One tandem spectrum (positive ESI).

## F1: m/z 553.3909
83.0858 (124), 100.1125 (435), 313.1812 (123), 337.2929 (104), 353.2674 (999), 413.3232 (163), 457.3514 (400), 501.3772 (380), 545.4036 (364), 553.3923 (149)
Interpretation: By mass alone: 100.1125 C6H14N+, 83.0858 C6H11+.
